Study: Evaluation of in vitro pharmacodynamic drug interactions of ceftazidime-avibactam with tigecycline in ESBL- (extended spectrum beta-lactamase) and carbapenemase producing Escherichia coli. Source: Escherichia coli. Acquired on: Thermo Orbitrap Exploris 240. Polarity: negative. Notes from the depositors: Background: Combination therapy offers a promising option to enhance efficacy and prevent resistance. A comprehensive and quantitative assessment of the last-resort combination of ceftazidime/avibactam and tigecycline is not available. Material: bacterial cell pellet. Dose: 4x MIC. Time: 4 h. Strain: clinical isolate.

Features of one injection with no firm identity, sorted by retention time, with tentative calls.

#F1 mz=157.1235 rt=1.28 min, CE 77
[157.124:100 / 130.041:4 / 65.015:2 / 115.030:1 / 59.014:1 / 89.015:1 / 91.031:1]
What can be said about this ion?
Likely formula C9H18O2 ([M-H]-, ion C9H17O2-).

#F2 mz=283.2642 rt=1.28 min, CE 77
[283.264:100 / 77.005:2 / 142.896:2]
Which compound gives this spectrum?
Ion formula probably C18H35O2-. This scan alone may not settle the call.

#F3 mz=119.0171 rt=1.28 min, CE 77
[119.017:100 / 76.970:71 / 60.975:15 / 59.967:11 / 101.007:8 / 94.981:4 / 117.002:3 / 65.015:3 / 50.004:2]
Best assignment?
Ion formula probably C4H7O2S-. Class: Sulfonyls. (p = 0.51).
Peak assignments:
  60.975 CHOS- loss of C3H6O
  76.970 CHO2S- loss of C3H6
  101.007 C4H5OS- loss of H2O
  119.017 C4H7O2S- (precursor)

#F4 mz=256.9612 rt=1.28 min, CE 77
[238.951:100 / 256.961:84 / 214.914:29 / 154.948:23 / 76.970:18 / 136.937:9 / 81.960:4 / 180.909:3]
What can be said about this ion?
Likely inorganic or metal-containing ion. (p = 0.80)

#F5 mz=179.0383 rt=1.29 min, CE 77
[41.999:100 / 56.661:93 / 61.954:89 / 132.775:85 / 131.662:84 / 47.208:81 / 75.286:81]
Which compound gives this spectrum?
Ion formula probably C6H11O4S-. This scan alone may not settle the call. Some main peaks are unassigned, so the spectrum may be mixed.

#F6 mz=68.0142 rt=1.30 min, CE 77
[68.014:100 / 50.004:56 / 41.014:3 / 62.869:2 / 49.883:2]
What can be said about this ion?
Likely formula C3H3NO ([M-H]-, ion C3H2NO-). (p = 0.97).
Peak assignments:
  50.004 C3N- loss of H2O
  68.014 C3H2NO- (precursor)

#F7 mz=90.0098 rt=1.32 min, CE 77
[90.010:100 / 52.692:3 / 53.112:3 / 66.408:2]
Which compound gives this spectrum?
Ion formula probably C4N3-. This scan alone may not settle the call.

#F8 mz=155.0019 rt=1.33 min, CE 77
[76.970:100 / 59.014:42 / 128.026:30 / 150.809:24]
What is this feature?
Ion formula probably C3H7O5S-. This scan alone may not settle the call. (p = 0.88).
Peak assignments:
  59.014 C2H3O2- loss of CH4O3S
  76.970 CHO2S- loss of C2H6O3

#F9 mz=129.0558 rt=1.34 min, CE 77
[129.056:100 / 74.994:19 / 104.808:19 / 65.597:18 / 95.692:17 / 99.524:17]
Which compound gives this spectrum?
Ion formula C6H9O3-; adduct and structure open. This scan alone may not settle the call.

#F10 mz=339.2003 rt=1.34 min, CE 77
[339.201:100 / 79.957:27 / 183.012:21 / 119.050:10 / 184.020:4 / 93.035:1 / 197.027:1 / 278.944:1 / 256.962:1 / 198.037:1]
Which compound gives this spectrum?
Likely calcium adduct ion: CaC13H35N2O3S-. (p = 0.50)

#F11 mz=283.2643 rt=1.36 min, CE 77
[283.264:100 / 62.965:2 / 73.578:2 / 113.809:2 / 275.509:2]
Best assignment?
Ion formula probably C18H35O2-. This scan alone may not settle the call.

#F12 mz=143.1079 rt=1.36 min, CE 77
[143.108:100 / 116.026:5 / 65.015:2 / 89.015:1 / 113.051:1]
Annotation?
Likely formula C8H16O2 ([M-H]-, ion C8H15O2-).

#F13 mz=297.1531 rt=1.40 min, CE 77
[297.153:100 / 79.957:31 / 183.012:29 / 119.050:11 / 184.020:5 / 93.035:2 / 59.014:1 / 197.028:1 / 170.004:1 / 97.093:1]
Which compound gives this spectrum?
[M-H]- of C16H26O3S; a weak lead is 4-decan-3-ylbenzenesulfonic acid, CCCCCCCC(CC)c1ccc(S(=O)(=O)O)cc1 or something close to it. (p = 0.51).
Chance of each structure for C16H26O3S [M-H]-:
  4-decan-3-ylbenzenesulfonic acid, CCCCCCCC(CC)c1ccc(S(=O)(=O)O)cc1 26%
  4-decan-5-ylbenzenesulfonic acid, CCCCCC(CCCC)c1ccc(S(=O)(=O)O)cc1 13%
  C10-LAS, CCCCCCC(CCC)c1ccc(S(=O)(=O)O)cc1 10%
  4-decan-2-ylbenzenesulfonic acid, CCCCCCCCC(C)c1ccc(S(=O)(=O)O)cc1 9%
  something else 42%
Peak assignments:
  59.014 C2H3O2-
  93.035 C6H5O-
  119.050 C8H7O-
  183.012 C8H7O3S-
  184.020 C8H8O3S-•
  197.028 C9H9O3S-
  297.153 C16H25O3S- (precursor)

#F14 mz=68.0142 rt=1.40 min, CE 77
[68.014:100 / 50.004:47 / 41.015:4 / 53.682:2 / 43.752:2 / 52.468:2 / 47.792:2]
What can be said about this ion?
Likely formula C3H3NO ([M-H]-, ion C3H2NO-). (p = 0.97).
Peak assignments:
  50.004 C3N- loss of H2O
  68.014 C3H2NO- (precursor)

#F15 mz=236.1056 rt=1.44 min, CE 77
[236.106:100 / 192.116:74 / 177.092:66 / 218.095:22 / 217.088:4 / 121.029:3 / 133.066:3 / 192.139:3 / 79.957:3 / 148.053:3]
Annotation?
Precursor loses H2O to 218.095, CO2 to 192.116. Ranked ion formulas (unconfirmed): C9H19NO4P- (score 0.14, explains 86%).

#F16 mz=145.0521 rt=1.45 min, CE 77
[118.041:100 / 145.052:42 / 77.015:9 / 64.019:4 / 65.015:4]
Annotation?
Ion formula C7H5N4-; adduct and structure open. This scan alone may not settle the call. (p = 0.98).
Peak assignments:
  77.015 C4HN2- loss of C3H4N2
  118.041 C6H4N3- loss of HCN
  145.052 C7H5N4- (precursor)

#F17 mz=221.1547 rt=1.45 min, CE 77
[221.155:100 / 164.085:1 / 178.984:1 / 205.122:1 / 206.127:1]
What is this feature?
Ion formula C14H21O2-; adduct and structure open. Possibly formed in the source.

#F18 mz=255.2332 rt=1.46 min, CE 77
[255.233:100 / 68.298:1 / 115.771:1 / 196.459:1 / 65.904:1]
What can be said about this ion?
Ion formula C16H31O2-; adduct and structure open. This scan alone may not settle the call.

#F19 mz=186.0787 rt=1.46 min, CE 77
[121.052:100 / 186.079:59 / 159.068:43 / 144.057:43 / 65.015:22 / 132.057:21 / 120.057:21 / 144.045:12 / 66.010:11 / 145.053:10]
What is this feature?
Ion formula C9H8N5-; adduct and structure open. This scan alone may not settle the call. (p = 0.97).
Peak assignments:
  65.015 C3HN2-
  120.057 C6H6N3- loss of C3H2N2
  121.052 C5H5N4- loss of C4H3N
  132.057 C7H6N3- loss of C2H2N2
  144.045 C7H4N4-•
  144.057 C8H6N3- loss of CH2N2
  159.068 C8H7N4- loss of HCN
  186.079 C9H8N5- (precursor)

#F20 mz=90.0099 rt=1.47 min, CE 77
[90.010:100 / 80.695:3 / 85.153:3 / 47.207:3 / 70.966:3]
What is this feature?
Ion formula probably C4N3-. This scan alone may not settle the call.

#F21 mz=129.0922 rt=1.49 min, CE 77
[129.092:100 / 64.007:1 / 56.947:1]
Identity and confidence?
Ion formula C7H13O2-; adduct and structure open. This scan alone may not settle the call.

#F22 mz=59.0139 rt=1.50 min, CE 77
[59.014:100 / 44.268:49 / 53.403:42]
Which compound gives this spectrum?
Ion formula C2H3O2-; adduct and structure open. This scan alone may not settle the call.

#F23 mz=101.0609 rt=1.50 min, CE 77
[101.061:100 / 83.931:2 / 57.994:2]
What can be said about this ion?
Ion formula probably C5H9O2-.

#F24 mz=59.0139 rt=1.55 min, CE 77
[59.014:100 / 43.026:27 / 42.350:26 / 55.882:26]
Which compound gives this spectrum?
Ion formula C2H3O2-; adduct and structure open. This scan alone may not settle the call.

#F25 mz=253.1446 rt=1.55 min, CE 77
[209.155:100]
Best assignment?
Likely formula C14H22O4 ([M-H]-, ion C14H21O4-). (p = 0.85).
Chance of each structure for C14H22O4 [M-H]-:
  C=C1C(=O)OC(CCCCCCCC)C1C(=O)O 25%
  something else 75%
Peak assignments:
  209.155 C13H21O2- loss of CO2

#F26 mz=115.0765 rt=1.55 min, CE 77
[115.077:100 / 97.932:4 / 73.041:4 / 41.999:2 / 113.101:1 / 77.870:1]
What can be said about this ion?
Likely formula C6H12O2 ([M-H]-, ion C6H11O2-).

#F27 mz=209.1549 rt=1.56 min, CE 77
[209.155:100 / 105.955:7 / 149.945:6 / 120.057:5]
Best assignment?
Ion formula C13H21O2-; adduct and structure open. This scan alone may not settle the call.

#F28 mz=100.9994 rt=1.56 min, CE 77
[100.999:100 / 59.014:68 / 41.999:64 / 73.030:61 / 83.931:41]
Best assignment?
Ion formula C2HN2O3-; adduct and structure open. This scan alone may not settle the call. The spectrum may be mixed.

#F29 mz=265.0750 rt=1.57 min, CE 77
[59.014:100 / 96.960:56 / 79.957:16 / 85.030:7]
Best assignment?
Likely formula C10H18O6S ([M-H]-, ion C10H17O6S-). This scan alone may not settle the call. (p = 0.72).
Peak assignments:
  59.014 C2H3O2-
  85.030 C4H5O2-
  96.960 HO4S-

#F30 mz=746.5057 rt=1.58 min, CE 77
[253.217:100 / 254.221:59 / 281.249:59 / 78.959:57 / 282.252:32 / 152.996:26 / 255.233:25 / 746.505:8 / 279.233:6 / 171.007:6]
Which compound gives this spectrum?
Ion formula probably C40H74O10P-.

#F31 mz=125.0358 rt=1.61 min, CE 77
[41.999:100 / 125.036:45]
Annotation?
Ion formula C5H5N2O2-; adduct and structure open. This scan alone may not settle the call. (p = 0.97).
Chance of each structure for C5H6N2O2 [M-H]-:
  Thymine, Cc1cnc(O)nc1O 14%
  something else 86%
Peak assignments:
  41.999 CNO- loss of C4H5NO
  125.036 C5H5N2O2- (precursor)

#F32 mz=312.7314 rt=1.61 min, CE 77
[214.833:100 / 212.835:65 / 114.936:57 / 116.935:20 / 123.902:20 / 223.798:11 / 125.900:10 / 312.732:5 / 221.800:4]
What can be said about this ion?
Likely inorganic or metal-containing ion. (p = 0.80)

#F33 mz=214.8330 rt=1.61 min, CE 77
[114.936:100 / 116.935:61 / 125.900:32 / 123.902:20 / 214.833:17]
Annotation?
Likely inorganic or metal-containing ion. (p = 0.80)

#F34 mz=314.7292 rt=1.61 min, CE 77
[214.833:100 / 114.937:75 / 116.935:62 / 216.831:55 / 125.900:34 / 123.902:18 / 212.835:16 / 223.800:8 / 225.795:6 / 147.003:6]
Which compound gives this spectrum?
Likely inorganic or metal-containing ion. (p = 0.80)
